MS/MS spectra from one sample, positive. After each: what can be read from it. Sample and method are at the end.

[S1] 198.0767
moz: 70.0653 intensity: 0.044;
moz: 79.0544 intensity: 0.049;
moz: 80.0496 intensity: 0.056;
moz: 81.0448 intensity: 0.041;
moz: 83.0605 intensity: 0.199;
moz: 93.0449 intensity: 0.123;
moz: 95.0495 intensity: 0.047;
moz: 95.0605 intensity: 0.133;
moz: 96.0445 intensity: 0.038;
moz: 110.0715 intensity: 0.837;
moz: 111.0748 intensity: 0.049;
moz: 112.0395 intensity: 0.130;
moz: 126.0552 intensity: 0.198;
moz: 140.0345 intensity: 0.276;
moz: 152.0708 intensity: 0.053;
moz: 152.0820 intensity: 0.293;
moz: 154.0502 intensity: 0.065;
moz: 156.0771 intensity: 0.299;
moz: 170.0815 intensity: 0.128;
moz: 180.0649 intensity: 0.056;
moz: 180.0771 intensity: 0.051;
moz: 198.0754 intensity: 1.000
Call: Best ion formula, uncertain: C9H12NO4+. The call may need more than this one scan. The spectrum may be mixed. Retention time: 595 s. CE 53.

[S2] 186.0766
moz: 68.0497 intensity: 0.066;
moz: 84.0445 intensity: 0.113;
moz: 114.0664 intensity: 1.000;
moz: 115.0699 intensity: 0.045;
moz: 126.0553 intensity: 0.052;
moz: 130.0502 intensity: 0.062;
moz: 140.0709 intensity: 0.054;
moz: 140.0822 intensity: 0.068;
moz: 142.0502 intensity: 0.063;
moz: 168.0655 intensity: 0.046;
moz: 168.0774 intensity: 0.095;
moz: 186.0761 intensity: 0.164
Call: Best ion formula, uncertain: C8H12NO4+. The spectrum may be mixed. Retention time: 595 s. CE 53.

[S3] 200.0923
moz: 65.0388 intensity: 0.082 id: C5H5+ loss of C4H9NO4;
moz: 67.0544 intensity: 0.088 id: C5H7+ loss of C4H7NO4;
moz: 69.0336 intensity: 0.082 id: C4H5O+ loss of C5H9NO3;
moz: 70.0654 intensity: 0.080 id: C4H8N+ loss of C5H6O4;
moz: 80.0496 intensity: 0.118 id: C5H6N+ loss of C4H8O4;
moz: 86.0602 intensity: 0.085 id: C4H8NO+ loss of C5H6O3;
moz: 87.0442 intensity: 0.241 id: C4H7O2+ loss of C5H7NO2;
moz: 94.0654 intensity: 0.100 id: C6H8N+ loss of C3H6O4;
moz: 109.0526 intensity: 0.148 id: C6H7NO+•;
moz: 110.0606 intensity: 0.088 id: C6H8NO+ loss of C3H6O3;
moz: 114.0664 intensity: 0.533;
moz: 122.0602 intensity: 0.281 id: C7H8NO+ loss of C2H6O3;
moz: 126.0552 intensity: 0.095 id: C6H8NO2+ loss of C3H6O2;
moz: 134.0603 intensity: 0.098 id: C8H8NO+ loss of CH6O3;
moz: 136.0760 intensity: 0.398 id: C8H10NO+ loss of CH2O2 + H2O;
moz: 152.0711 intensity: 0.135 id: C8H10NO2+ loss of CH4O2;
moz: 154.0865 intensity: 0.080 id: C8H12NO2+ loss of CH2O2;
moz: 154.0977 intensity: 0.462;
moz: 164.0709 intensity: 0.291 id: C9H10NO2+ loss of 2 H2O;
moz: 182.0812 intensity: 0.368 id: C9H12NO3+ loss of H2O;
moz: 182.0934 intensity: 0.469;
moz: 200.0916 intensity: 1.000 id: C9H14NO4+ (precursor)
Call: Ion formula C9H14NO4+; adduct and structure open. (p = 0.99) The spectrum may be mixed. Retention time: 589 s. CE 53.

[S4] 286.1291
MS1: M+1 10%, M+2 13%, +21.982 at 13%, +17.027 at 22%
moz: 68.0497 intensity: 0.070 id: C4H6N+;
moz: 70.0653 intensity: 0.303 id: C4H8N+;
moz: 80.0496 intensity: 0.097 id: C5H6N+;
moz: 82.0654 intensity: 0.100 id: C5H8N+;
moz: 84.0810 intensity: 0.125 id: C5H10N+;
moz: 94.0654 intensity: 0.098 id: C6H8N+ loss of C7H12O6;
moz: 95.0606 intensity: 0.056;
moz: 133.0762 intensity: 0.069;
moz: 161.0712 intensity: 0.110;
moz: 180.1021 intensity: 0.060 id: C10H14NO2+ loss of C3H6O4;
moz: 191.0821 intensity: 0.164;
moz: 198.1131 intensity: 0.497 id: C10H16NO3+ loss of C3H4O3;
moz: 209.0925 intensity: 0.104;
moz: 211.1086 intensity: 0.062;
moz: 221.0923 intensity: 0.089;
moz: 227.1034 intensity: 0.062;
moz: 233.0914 intensity: 0.059;
moz: 241.1180 intensity: 0.054;
moz: 251.1034 intensity: 0.089;
moz: 268.1172 intensity: 0.156;
moz: 269.1137 intensity: 0.306;
moz: 286.1285 intensity: 1.000 id: C13H20NO6+ (precursor)
Call: Best ion formula, uncertain: C13H20NO6+. The call may need more than this one scan. (p = 0.68). Retention time: 593 s. CE 53.
Candidates for C13H19NO6 [M+H]+, with the chance of each: OCC1OC(OCCc2ccccn2)C(O)C(O)C1O (in silico): 0.12; none of these: 0.88

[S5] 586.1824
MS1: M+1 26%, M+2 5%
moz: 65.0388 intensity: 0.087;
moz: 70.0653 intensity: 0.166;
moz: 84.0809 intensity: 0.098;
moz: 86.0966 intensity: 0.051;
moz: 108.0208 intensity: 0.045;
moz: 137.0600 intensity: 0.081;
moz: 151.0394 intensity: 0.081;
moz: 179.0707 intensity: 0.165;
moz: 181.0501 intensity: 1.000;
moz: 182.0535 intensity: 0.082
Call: By mass alone: 137.0600 C8H9O2+, 86.0966 C5H12N+, 84.0809 C5H10N+, 70.0653 C4H8N+, 65.0388 C5H5+. Ranked ion formulas (unconfirmed): C31H28N3O9+, score 0.13. Retention time: 587 s. CE 53.

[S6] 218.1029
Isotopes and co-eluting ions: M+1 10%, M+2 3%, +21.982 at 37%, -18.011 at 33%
moz: 69.0337 intensity: 0.142 id: C4H5O+ loss of C5H11NO4;
moz: 70.0653 intensity: 0.145 id: C4H8N+ loss of C5H8O5;
moz: 74.0602 intensity: 0.112 id: C3H8NO+ loss of C6H8O4;
moz: 80.0496 intensity: 0.086 id: C5H6N+ loss of C4H10O5;
moz: 81.0336 intensity: 0.205 id: C5H5O+ loss of C4H11NO4;
moz: 83.0493 intensity: 0.154 id: C5H7O+ loss of C4H9NO4;
moz: 84.0445 intensity: 0.090 id: C4H6NO+ loss of C5H10O4;
moz: 95.0606 intensity: 0.089;
moz: 98.0602 intensity: 0.159 id: C5H8NO+ loss of C4H8O4;
moz: 109.0762 intensity: 1.000;
moz: 110.0795 intensity: 0.092;
moz: 111.0442 intensity: 0.181 id: C6H7O2+ loss of C3H9NO3;
moz: 128.0707 intensity: 0.102 id: C6H10NO2+ loss of C3H6O3;
moz: 144.0659 intensity: 0.122 id: C6H10NO3+ loss of C3H6O2;
moz: 172.0975 intensity: 0.128 id: C8H14NO3+ loss of CH2O2;
moz: 181.0976 intensity: 0.117;
moz: 182.0818 intensity: 0.161 id: C9H12NO3+ loss of 2 H2O;
moz: 199.1083 intensity: 0.831;
moz: 200.0926 intensity: 0.917 id: C9H14NO4+ loss of H2O;
moz: 200.1110 intensity: 0.115;
moz: 201.0963 intensity: 0.103;
moz: 218.1026 intensity: 0.378 id: C9H16NO5+ (precursor)
Call: Likely formula C9H15NO5 ([M+H]+, ion C9H16NO5+). (p = 0.70). Retention time: 589 s. CE 53.

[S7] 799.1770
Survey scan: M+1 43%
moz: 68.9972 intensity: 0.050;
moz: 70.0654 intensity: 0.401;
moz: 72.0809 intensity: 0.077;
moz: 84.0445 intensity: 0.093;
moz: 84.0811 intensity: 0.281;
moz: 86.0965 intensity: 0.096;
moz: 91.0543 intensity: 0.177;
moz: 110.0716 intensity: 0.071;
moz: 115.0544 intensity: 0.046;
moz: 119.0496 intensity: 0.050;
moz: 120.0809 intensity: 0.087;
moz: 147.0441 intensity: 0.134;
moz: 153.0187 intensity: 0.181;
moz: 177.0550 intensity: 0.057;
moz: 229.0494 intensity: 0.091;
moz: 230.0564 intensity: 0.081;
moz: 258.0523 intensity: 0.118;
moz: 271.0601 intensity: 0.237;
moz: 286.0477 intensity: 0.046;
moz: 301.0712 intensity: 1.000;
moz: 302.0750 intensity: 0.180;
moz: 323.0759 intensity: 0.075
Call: By mass alone: 120.0809 C8H10N+, 110.0716 C5H8N3+, 91.0543 C7H7+, 86.0965 C5H12N+, 84.0811 C5H10N+, 84.0445 C4H6NO+, 72.0809 C4H10N+, 70.0654 C4H8N+. Retention time: 591 s. CE 53.

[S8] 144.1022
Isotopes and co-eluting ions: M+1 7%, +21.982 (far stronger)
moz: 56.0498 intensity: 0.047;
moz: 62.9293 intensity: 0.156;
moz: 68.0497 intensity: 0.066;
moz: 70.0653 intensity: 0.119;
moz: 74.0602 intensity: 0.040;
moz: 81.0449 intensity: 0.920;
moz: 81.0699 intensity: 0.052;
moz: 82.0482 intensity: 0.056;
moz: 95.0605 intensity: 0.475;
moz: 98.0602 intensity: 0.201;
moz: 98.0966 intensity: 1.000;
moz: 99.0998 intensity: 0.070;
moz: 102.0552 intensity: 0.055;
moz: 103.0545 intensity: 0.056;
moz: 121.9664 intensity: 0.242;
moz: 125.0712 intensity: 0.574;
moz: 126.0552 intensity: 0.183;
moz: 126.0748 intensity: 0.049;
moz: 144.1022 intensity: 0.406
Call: Ion formula C7H14NO2+; adduct and structure open. Retention time: 592 s. CE 53.

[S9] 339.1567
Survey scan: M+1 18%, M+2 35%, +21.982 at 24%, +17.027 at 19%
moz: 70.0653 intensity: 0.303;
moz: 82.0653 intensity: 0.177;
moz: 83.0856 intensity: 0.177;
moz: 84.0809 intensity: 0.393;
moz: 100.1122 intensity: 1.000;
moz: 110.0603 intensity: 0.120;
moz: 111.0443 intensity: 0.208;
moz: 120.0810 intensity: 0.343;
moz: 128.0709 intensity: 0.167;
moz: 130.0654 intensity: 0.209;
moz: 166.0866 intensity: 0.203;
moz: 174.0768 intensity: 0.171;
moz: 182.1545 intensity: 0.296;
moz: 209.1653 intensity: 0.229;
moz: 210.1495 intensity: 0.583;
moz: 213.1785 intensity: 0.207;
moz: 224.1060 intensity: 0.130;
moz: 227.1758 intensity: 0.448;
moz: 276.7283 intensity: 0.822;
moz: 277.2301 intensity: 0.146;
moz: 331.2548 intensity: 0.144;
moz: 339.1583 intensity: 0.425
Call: By mass alone: 166.0866 C9H12NO2+, 130.0654 C9H8N+, 128.0709 C6H10NO2+, 120.0810 C8H10N+, 111.0443 C6H7O2+, 110.0603 C6H8NO+, 100.1122 C6H14N+, 84.0809 C5H10N+, 83.0856 C6H11+, 82.0653 C5H8N+, 70.0653 C4H8N+. Retention time: 590 s. CE 53.

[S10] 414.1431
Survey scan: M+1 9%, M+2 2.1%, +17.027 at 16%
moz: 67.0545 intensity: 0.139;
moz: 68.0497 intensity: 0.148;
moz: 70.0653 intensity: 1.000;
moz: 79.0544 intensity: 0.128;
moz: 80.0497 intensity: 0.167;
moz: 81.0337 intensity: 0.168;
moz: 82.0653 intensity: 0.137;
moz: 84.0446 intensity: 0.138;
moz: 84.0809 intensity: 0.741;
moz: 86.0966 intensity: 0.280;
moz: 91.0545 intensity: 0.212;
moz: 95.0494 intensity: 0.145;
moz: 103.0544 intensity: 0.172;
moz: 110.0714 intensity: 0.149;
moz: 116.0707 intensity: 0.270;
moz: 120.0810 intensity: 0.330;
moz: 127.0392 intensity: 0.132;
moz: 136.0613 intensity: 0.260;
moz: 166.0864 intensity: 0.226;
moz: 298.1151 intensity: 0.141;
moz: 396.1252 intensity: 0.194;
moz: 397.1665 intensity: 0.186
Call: By mass alone: 127.0392 C6H7O3+, 120.0810 C8H10N+, 116.0707 C5H10NO2+, 110.0714 C5H8N3+, 103.0544 C8H7+, 95.0494 C6H7O+, 91.0545 C7H7+, 86.0966 C5H12N+, 84.0809 C5H10N+, 84.0446 C4H6NO+, 82.0653 C5H8N+, 81.0337 C5H5O+, 80.0497 C5H6N+, 79.0544 C6H7+, 70.0653 C4H8N+, 68.0497 C4H6N+, 67.0545 C5H7+. Ranked ion formulas (unconfirmed): C22H21N3NaO4+, score 0.16. Retention time: 590 s. CE 53.

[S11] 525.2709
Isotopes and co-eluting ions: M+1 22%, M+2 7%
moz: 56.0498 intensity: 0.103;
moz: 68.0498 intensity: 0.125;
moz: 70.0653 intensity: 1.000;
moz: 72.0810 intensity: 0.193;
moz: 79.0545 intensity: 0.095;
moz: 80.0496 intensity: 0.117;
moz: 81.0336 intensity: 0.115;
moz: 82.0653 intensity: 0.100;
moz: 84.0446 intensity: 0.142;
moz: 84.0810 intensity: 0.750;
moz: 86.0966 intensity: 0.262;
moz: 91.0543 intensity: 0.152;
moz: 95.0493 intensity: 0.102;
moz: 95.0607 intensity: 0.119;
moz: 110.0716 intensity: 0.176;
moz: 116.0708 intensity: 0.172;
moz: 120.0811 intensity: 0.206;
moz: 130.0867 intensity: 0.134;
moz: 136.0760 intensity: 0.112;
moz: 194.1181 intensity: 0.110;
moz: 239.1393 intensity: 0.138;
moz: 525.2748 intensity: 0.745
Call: By mass alone: 136.0760 C8H10NO+, 130.0867 C6H12NO2+, 120.0811 C8H10N+, 116.0708 C5H10NO2+, 110.0716 C5H8N3+, 95.0607 C5H7N2+, 95.0493 C6H7O+, 91.0543 C7H7+, 86.0966 C5H12N+, 84.0810 C5H10N+, 84.0446 C4H6NO+, 82.0653 C5H8N+, 81.0336 C5H5O+, 80.0496 C5H6N+, 79.0545 C6H7+, 72.0810 C4H10N+, 70.0653 C4H8N+, 68.0498 C4H6N+, 56.0498 C3H6N+. Retention time: 587 s. CE 53.

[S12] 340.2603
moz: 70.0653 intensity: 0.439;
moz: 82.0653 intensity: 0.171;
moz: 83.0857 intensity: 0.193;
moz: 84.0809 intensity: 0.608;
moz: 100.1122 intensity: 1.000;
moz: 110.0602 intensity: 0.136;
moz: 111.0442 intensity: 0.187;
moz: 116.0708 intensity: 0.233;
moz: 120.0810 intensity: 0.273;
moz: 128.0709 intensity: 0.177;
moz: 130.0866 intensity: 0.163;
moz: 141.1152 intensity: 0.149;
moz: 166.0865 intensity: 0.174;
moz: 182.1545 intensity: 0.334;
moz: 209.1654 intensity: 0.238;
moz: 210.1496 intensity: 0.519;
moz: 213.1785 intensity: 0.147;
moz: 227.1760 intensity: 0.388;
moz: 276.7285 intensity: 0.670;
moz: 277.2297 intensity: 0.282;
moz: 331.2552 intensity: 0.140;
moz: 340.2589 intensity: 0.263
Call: By mass alone: 130.0866 C6H12NO2+, 128.0709 C6H10NO2+, 120.0810 C8H10N+, 116.0708 C5H10NO2+, 111.0442 C6H7O2+, 110.0602 C6H8NO+, 100.1122 C6H14N+, 84.0809 C5H10N+, 83.0857 C6H11+, 82.0653 C5H8N+, 70.0653 C4H8N+. The spectrum may be mixed. Retention time: 593 s. CE 53.

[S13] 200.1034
moz: 65.0389 intensity: 0.115 id: C5H5+ loss of C3H9N3O3;
moz: 67.0544 intensity: 0.099 id: C5H7+ loss of C3H7N3O3;
moz: 69.0337 intensity: 0.097 id: C4H5O+ loss of C4H9N3O2;
moz: 70.0653 intensity: 0.101 id: C4H8N+ loss of C4H6N2O3;
moz: 80.0497 intensity: 0.131 id: C5H6N+ loss of C3H8N2O3;
moz: 86.0602 intensity: 0.102 id: C4H8NO+ loss of C4H6N2O2;
moz: 87.0442 intensity: 0.336 id: C4H7O2+ loss of C4H7N3O;
moz: 94.0653 intensity: 0.099 id: C6H8N+ loss of C2H6N2O3;
moz: 108.0810 intensity: 0.100 id: C7H10N+ loss of CH4N2O3;
moz: 109.0525 intensity: 0.167 id: C6H7NO+•;
moz: 110.0606 intensity: 0.105 id: C6H8NO+ loss of C2H6N2O2;
moz: 114.0664 intensity: 0.623 id: C4H8N3O+ loss of C4H6O2;
moz: 122.0603 intensity: 0.333 id: C7H8NO+ loss of CH6N2O2;
moz: 126.0554 intensity: 0.108 id: C6H8NO2+ loss of C2H6N2O;
moz: 134.0603 intensity: 0.127;
moz: 136.0760 intensity: 0.484;
moz: 152.0710 intensity: 0.183;
moz: 154.0977 intensity: 0.533 id: C7H12N3O+ loss of CH2O2;
moz: 164.0710 intensity: 0.375;
moz: 182.0811 intensity: 0.447;
moz: 182.0933 intensity: 0.537 id: C8H12N3O2+ loss of H2O;
moz: 200.1045 intensity: 1.000 id: C8H14N3O3+ (precursor)
Call: Best ion formula, uncertain: C8H14N3O3+. (p = 0.84) The spectrum may be mixed. Retention time: 588 s. CE 53.

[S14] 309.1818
moz: 61.0109 intensity: 0.252;
moz: 67.0545 intensity: 0.303 id: C5H7+;
moz: 69.0337 intensity: 0.165 id: C4H5O+;
moz: 70.0653 intensity: 0.549 id: C4H8N+;
moz: 80.0496 intensity: 0.187 id: C5H6N+;
moz: 81.0337 intensity: 0.400 id: C5H5O+;
moz: 84.0809 intensity: 1.000 id: C5H10N+;
moz: 88.0394 intensity: 0.231 id: C3H6NO2+;
moz: 91.0544 intensity: 0.162 id: C7H7+;
moz: 95.0494 intensity: 0.180 id: C6H7O+;
moz: 96.0445 intensity: 0.150 id: C5H6NO+;
moz: 110.0715 intensity: 0.194;
moz: 122.0604 intensity: 0.241 id: C7H8NO+ loss of C9H17NO3;
moz: 130.0866 intensity: 0.314 id: C6H12NO2+ loss of C10H13NO2;
moz: 131.0608 intensity: 0.246 id: C8H7N2+ loss of C8H18O4;
moz: 133.0321 intensity: 0.251;
moz: 140.0710 intensity: 0.203 id: C7H10NO2+ loss of C9H15NO2;
moz: 150.0582 intensity: 0.203;
moz: 228.0695 intensity: 0.241;
moz: 276.0903 intensity: 0.786;
moz: 293.1142 intensity: 0.462;
moz: 294.1011 intensity: 0.631
Call: Best ion formula, uncertain: C16H25N2O4+. The call may need more than this one scan. (p = 0.68) The spectrum may be mixed. Retention time: 594 s. CE 53.

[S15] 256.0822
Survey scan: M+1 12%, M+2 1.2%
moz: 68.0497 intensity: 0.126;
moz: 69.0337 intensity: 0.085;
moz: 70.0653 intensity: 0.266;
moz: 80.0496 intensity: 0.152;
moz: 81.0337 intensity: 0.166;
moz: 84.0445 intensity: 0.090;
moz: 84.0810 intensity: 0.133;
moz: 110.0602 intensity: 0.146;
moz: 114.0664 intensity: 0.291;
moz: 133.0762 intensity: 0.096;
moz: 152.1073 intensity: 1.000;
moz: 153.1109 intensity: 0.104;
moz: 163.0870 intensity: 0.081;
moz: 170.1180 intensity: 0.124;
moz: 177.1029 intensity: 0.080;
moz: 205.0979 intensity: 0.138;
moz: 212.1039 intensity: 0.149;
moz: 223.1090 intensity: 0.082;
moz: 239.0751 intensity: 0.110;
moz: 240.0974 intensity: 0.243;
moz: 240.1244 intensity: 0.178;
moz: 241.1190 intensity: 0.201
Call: Mass differences fit C6H8O6 to 80.0496. Ranked ion formulas (unconfirmed): C11H14NO6+, score 0.57. If right, neutral C11H13NO6, [M+H]+. If C11H14NO6+: main product ions: 110.0602 C6H8NO+, 84.0810 C5H10N+, 84.0445 C4H6NO+, 81.0337 C5H5O+, 80.0496 C5H6N+, 70.0653 C4H8N+, 69.0337 C4H5O+, 68.0497 C4H6N+. Retention time: 586 s. CE 53.

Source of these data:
Source given for the study: Mus musculus
Acquired on: Thermo Q Exactive Orbitrap
Study design: Germ-free NOD mice were colonized with stool microbiota from human trial participants who did or did not respond to short-chain fatty acid biotherapy. Stool metabolomes of the pups were compared between mice receiving responder and non-responder microbiota.
Sample: material: Feces; chromatography: HILIC; Merck SeQuant ZIC-pHILIC (150 x 2.1mm,5um)
Title: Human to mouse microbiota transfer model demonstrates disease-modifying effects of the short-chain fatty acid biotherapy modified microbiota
